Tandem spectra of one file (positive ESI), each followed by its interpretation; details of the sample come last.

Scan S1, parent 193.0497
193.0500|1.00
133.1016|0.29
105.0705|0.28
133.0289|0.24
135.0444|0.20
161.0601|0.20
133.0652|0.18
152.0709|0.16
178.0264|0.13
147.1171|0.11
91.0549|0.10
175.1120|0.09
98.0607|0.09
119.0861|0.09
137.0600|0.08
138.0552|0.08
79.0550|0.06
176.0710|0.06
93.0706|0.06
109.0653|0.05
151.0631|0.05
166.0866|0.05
Ion C10H9O4+, likely [M+H]+ of C10H8O4; structure open. Eluted at 551 s.

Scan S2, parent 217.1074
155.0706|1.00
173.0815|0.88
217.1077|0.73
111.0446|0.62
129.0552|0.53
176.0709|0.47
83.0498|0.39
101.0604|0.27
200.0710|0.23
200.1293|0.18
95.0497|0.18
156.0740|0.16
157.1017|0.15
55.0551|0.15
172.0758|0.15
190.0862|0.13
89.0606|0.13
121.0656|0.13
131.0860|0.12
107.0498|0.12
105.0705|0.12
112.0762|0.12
Tentative composition C10H17O5+. Eluted at 548 s.
Assigned peaks: 55.0551 C4H7+ | 83.0498 C5H7O+ | 89.0606 C4H9O2+ | 95.0497 C6H7O+ | 101.0604 C5H9O2+ | 105.0705 C8H9+ | 107.0498 C7H7O+ | 111.0446 C6H7O2+ | 121.0656 C8H9O+ | 129.0552 C6H9O3+ | 155.0706 C8H11O3+ | 173.0815 C8H13O4+ | 217.1077 C10H17O5+ precursor
Chance of each structure: Lactone G (AA-DEG), O=C1CCCCC(=O)OCCOCCO1 as [M+H]+ (0.13) | bis(2-hydroxyethyl) hexanedioate, O=C(CCCCC(=O)OCCO)OCCO as [M+H-H2O]+ (0.04) | not listed (0.83)

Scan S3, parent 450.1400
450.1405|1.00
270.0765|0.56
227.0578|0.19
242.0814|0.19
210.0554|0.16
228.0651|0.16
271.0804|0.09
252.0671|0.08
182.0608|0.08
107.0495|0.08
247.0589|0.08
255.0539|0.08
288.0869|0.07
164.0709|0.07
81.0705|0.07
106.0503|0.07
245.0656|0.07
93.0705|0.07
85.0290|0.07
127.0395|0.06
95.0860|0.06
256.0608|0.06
Tentative composition C21H24NO10+. Eluted at 546 s.
Assigned peaks: 81.0705 C6H9+ | 85.0290 C4H5O2+ | 93.0705 C7H9+ | 95.0860 C7H11+ | 106.0503 C3H8NO3+ | 107.0495 C7H7O+ | 127.0395 C6H7O3+ | 164.0709 C9H10NO2+ | 182.0608 C12H8NO+ | 210.0554 C13H8NO2+ | 227.0578 C13H9NO3+• | 242.0814 C14H12NO3+ | 252.0671 C15H10NO3+ | 255.0539 C14H9NO4+• | 256.0608 C14H10NO4+ | 270.0765 C15H12NO4+ | 288.0869 C15H14NO5+ | 450.1405 C21H24NO10+ precursor

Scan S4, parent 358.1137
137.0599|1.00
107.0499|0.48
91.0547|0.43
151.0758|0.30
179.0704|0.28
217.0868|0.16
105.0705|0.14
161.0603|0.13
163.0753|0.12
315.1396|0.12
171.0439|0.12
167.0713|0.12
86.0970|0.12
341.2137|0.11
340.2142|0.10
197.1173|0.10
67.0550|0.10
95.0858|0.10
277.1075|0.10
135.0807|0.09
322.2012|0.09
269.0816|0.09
Ion C15H20NO9+, likely [M+NH4]+ of C15H16O9; structure open. This scan alone may not settle the call. Eluted at 550 s.
Assigned peaks: 67.0550 C5H7+ | 91.0547 C7H7+ | 95.0858 C7H11+ | 105.0705 C8H9+ | 107.0499 C7H7O+ | 135.0807 C9H11O+ | 137.0599 C8H9O2+ | 151.0758 C9H11O2+ | 161.0603 C10H9O2+ | 163.0753 C10H11O2+ | 167.0713 C9H11O3+ | 171.0439 C11H7O2+ | 179.0704 C10H11O3+ | 197.1173 C11H17O3+ | 217.0868 C13H13O3+

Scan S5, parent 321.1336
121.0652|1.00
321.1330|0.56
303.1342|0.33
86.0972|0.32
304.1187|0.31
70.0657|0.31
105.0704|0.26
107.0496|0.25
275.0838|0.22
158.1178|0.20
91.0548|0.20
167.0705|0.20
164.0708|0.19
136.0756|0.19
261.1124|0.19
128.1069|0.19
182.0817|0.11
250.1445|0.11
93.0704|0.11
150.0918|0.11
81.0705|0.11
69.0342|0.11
Mass differences fit C2H4O2 to 261.1124. Fragments with one fitting formula: 158.1178 C8H16NO2+, 150.0918 C9H12NO+, 121.0652 C8H9O+, 107.0496 C7H7O+, 105.0704 C8H9+, 93.0704 C7H9+, 91.0548 C7H7+, 86.0972 C5H12N+, 81.0705 C6H9+, 70.0657 C4H8N+, 69.0342 C4H5O+. Often a marker: 91.0548 (benzyl or tropylium), 86.0972 (leucine or isoleucine immonium), 70.0657 (proline immonium); isomers are possible. No confident formula. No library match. Eluted at 553 s.

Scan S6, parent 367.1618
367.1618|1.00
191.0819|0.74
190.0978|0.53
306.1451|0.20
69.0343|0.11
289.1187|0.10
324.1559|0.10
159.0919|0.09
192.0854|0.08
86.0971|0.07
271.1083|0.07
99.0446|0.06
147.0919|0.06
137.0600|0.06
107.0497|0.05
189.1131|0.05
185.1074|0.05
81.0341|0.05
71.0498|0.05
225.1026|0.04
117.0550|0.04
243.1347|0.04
Ion C16H23N4O6+, likely [M+H]+ of C16H22N4O6; structure open. Eluted at 548 s.
Assigned peaks: 69.0343 C4H5O+ | 71.0498 C4H7O+ | 81.0341 C5H5O+ | 86.0971 C5H12N+ | 99.0446 C5H7O2+ | 107.0497 C7H7O+ | 117.0550 C5H9O3+ | 137.0600 C8H9O2+ | 147.0919 C9H11N2+ | 159.0919 C10H11N2+ | 185.1074 C12H13N2+ | 189.1131 C9H17O4+ | 190.0978 C10H12N3O+ | 191.0819 C10H11N2O2+ | 225.1026 C14H13N2O+ | 243.1347 C11H19N2O4+ | 271.1083 C15H15N2O3+ | 289.1187 C15H17N2O4+ | 324.1559 C15H22N3O5+ | 367.1618 C16H23N4O6+ precursor

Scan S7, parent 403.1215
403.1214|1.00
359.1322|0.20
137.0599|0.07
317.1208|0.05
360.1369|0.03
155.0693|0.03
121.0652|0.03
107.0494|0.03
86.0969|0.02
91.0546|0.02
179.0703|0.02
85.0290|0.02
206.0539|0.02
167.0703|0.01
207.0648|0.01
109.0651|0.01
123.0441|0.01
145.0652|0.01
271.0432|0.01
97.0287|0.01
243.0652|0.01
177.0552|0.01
Mass differences fit CO2 to 359.1322. Fragments with one fitting formula: 121.0652 C8H9O+, 107.0494 C7H7O+, 91.0546 C7H7+, 86.0969 C5H12N+, 85.0290 C4H5O2+. No confident formula. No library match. Eluted at 551 s.

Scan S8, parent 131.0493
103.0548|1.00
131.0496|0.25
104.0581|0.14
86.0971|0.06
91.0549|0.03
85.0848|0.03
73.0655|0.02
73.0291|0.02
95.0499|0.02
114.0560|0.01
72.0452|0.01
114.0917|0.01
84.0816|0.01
The ion is C9H7O+. This scan alone may not settle the call. Eluted at 551 s.
Assigned peaks: 103.0548 C8H7+ | 131.0496 C9H7O+ precursor

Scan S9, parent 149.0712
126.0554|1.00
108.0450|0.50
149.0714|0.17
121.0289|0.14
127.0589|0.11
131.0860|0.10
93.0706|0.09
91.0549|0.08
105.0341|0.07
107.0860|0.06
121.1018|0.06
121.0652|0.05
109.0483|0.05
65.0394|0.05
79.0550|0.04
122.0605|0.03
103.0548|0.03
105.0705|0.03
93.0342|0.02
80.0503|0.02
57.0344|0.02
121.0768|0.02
Tentative composition C8H9N2O+. Eluted at 547 s.

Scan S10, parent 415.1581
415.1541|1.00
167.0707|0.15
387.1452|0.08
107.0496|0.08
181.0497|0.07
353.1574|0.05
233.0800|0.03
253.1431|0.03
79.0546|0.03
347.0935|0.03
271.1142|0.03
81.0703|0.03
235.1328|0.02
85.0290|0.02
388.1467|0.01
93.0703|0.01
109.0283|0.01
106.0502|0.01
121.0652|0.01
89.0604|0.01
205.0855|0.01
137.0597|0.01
Fragments with one fitting formula: 121.0652 C8H9O+, 107.0496 C7H7O+, 106.0502 C3H8NO3+, 93.0703 C7H9+, 89.0604 C4H9O2+, 85.0290 C4H5O2+, 81.0703 C6H9+, 79.0546 C6H7+. No confident formula. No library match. Eluted at 549 s.

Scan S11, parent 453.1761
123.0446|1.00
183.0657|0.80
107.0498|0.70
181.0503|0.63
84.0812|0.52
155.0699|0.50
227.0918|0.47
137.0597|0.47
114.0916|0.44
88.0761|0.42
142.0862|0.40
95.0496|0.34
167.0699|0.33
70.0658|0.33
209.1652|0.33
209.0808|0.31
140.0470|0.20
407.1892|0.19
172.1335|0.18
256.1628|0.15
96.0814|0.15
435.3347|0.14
Fragments with one fitting formula: 172.1335 C9H18NO2+, 123.0446 C7H7O2+, 114.0916 C6H12NO+, 107.0498 C7H7O+, 96.0814 C6H10N+, 95.0496 C6H7O+, 88.0761 C4H10NO+, 84.0812 C5H10N+, 70.0658 C4H8N+. Often a marker: 84.0812 (lysine or pipecolate immonium), 70.0658 (proline immonium); isomers are possible. No confident formula. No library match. Eluted at 549 s.

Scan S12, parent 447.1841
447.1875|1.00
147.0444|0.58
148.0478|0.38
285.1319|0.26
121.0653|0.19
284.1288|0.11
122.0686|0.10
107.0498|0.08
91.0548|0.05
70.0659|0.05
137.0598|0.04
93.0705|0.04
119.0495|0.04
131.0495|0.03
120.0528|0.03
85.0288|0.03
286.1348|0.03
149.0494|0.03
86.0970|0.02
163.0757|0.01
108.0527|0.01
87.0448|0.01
Mass differences fit C6H10O5 to 285.1319. Fragments with one fitting formula: 121.0653 C8H9O+, 107.0498 C7H7O+, 93.0705 C7H9+, 91.0548 C7H7+, 85.0288 C4H5O2+. No confident formula. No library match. Eluted at 551 s.

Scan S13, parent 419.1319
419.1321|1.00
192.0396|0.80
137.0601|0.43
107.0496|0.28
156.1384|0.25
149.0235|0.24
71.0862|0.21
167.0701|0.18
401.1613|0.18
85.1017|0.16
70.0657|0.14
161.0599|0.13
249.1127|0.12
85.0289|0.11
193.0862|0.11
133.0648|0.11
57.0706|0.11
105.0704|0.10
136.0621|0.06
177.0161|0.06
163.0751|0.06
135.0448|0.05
Fragments with one fitting formula: 149.0235 C8H5O3+, 136.0621 C5H6N5+, 107.0496 C7H7O+, 105.0704 C8H9+, 85.1017 C6H13+, 85.0289 C4H5O2+, 71.0862 C5H11+, 70.0657 C4H8N+, 57.0706 C4H9+. Often a marker: 149.0235 (phthalate), 70.0657 (proline immonium); isomers are possible. No confident formula. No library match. Eluted at 549 s.

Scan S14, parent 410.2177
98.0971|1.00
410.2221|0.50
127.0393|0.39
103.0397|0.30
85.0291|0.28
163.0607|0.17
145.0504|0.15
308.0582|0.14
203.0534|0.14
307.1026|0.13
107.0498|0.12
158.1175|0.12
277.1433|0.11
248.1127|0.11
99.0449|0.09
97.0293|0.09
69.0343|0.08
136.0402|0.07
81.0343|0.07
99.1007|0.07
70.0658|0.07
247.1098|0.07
Candidate ion formulas, none certain: C21H32NO7+ (score 0.72, explains 63%). Under C21H32NO7+: fragments: 163.0607 C6H11O5+, 158.1175 C8H16NO2+, 145.0504 C6H9O4+, 127.0393 C6H7O3+, 107.0498 C7H7O+, 103.0397 C4H7O3+, 99.0449 C5H7O2+, 97.0293 C5H5O2+, 85.0291 C4H5O2+, 81.0343 C5H5O+, 69.0343 C4H5O+. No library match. Eluted at 546 s.

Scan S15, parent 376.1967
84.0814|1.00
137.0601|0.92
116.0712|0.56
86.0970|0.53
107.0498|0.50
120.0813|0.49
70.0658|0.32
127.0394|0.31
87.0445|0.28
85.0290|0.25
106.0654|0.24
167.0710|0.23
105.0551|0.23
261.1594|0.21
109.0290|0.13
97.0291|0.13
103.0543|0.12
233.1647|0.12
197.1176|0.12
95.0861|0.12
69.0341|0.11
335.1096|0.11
Tentative composition C17H30NO8+. This scan alone may not settle the call. Eluted at 553 s.
Assigned peaks: 69.0341 C4H5O+ | 85.0290 C4H5O2+ | 87.0445 C4H7O2+ | 95.0861 C7H11+ | 97.0291 C5H5O2+ | 103.0543 C8H7+ | 105.0551 C4H9O3+ | 107.0498 C7H7O+ | 109.0290 C6H5O2+ | 127.0394 C6H7O3+ | 137.0601 C8H9O2+ | 167.0710 C9H11O3+ | 197.1176 C11H17O3+

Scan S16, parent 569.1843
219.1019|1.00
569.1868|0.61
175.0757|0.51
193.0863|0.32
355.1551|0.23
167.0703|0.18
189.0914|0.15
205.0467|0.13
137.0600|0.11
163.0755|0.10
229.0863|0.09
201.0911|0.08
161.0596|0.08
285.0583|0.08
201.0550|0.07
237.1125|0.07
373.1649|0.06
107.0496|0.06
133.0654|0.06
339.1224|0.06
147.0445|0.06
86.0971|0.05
Fragments with one fitting formula: 107.0496 C7H7O+, 86.0971 C5H12N+. No confident formula. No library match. Eluted at 549 s.

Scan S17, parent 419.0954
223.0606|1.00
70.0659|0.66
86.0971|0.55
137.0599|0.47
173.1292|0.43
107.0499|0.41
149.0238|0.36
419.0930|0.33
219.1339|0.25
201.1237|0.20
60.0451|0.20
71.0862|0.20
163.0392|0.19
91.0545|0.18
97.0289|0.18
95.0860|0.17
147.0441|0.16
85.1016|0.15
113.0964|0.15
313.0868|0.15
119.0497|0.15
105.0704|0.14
Fragments with one fitting formula: 173.1292 C8H17N2O2+, 113.0964 C7H13O+, 107.0499 C7H7O+, 105.0704 C8H9+, 97.0289 C5H5O2+, 95.0860 C7H11+, 91.0545 C7H7+, 86.0971 C5H12N+, 85.1016 C6H13+, 71.0862 C5H11+, 70.0659 C4H8N+. Often a marker: 91.0545 (benzyl or tropylium), 86.0971 (leucine or isoleucine immonium), 70.0659 (proline immonium); isomers are possible. No confident formula. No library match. Eluted at 552 s.

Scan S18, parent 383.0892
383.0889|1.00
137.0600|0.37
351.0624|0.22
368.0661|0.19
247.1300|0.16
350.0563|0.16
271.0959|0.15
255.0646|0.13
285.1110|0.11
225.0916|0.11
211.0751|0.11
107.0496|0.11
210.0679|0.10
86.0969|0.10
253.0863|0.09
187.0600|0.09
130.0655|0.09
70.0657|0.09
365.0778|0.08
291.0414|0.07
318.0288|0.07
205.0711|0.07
Fragments with one fitting formula: 130.0655 C9H8N+, 107.0496 C7H7O+, 86.0969 C5H12N+, 70.0657 C4H8N+. Often a marker: 130.0655 (indole methylene), 86.0969 (leucine or isoleucine immonium), 70.0657 (proline immonium); isomers are possible. No confident formula. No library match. Eluted at 552 s.

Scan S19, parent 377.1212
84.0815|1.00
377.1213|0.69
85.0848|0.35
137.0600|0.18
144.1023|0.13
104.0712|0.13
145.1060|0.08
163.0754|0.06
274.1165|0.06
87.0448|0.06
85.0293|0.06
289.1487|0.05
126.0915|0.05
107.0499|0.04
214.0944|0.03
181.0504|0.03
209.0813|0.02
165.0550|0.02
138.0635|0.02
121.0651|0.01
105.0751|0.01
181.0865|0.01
Fragments with one fitting formula: 144.1023 C7H14NO2+, 104.0712 C4H10NO2+, 87.0448 C4H7O2+, 84.0815 C5H10N+. Often a marker: 84.0815 (lysine or pipecolate immonium); isomers are possible. No confident formula. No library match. Eluted at 546 s.

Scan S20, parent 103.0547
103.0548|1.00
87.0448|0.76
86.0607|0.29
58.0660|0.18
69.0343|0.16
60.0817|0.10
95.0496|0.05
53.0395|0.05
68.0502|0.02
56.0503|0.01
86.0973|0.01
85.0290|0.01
The ion is C8H7+. May be an in-source fragment. Much of the strong signal is not assigned to this ion. Eluted at 551 s.

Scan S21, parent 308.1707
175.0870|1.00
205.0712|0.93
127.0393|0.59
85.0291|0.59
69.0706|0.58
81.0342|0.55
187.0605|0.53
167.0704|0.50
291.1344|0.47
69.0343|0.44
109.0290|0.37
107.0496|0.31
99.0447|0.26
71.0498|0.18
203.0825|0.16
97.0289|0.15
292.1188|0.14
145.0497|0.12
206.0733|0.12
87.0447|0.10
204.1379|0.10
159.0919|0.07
Ion C13H26NO7+, likely [M+NH4]+ of C13H22O7; structure open. Eluted at 548 s.
Assigned peaks: 69.0343 C4H5O+ | 69.0706 C5H9+ | 71.0498 C4H7O+ | 81.0342 C5H5O+ | 85.0291 C4H5O2+ | 87.0447 C4H7O2+ | 97.0289 C5H5O2+ | 99.0447 C5H7O2+ | 107.0496 C7H7O+ | 109.0290 C6H5O2+ | 127.0393 C6H7O3+ | 145.0497 C6H9O4+ | 167.0704 C9H11O3+ | 205.0712 C8H13O6+

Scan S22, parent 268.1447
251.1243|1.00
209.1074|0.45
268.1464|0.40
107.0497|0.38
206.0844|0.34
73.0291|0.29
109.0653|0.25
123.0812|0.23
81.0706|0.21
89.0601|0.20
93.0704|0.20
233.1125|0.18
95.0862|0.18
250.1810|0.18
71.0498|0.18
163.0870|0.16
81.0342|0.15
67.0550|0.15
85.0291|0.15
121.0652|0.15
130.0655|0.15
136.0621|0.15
Fragments with one fitting formula: 163.0870 C9H11N2O+, 130.0655 C9H8N+, 123.0812 C8H11O+, 121.0652 C8H9O+, 109.0653 C7H9O+, 107.0497 C7H7O+, 95.0862 C7H11+, 93.0704 C7H9+, 81.0706 C6H9+, 81.0342 C5H5O+, 73.0291 C3H5O2+, 71.0498 C4H7O+. No confident formula. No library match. Eluted at 546 s.

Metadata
Sample origin: Cyrtopodium glutiniferum
Mass spectrometer: Q Exactive Plus
Preparation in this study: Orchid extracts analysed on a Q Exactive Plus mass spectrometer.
Study design: Extracts of the orchid Cyrtopodium glutiniferum from the Brazilian Atlantic Forest were profiled by LC-MS for bioprospecting of potentially therapeutic compounds. Runs come from two sample groups, each with three samples injected in triplicate.
Study: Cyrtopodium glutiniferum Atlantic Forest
